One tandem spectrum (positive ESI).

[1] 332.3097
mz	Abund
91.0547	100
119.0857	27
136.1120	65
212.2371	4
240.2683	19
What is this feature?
Low-mass fragments fit 119.0857 C9H11+, 91.0547 C7H7+. Formula: undetermined. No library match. RT = 626 s

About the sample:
Source given for the study: environmental samples
Mass spectrometer: Q Exactive
Preparation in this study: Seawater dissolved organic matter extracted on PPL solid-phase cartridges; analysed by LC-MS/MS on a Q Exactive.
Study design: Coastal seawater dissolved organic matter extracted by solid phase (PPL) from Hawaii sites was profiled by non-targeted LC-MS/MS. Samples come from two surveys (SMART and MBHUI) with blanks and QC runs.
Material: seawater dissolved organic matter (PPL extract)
Extract: PPL solid phase extraction
Setting: coastal survey (MBHUI)
Study: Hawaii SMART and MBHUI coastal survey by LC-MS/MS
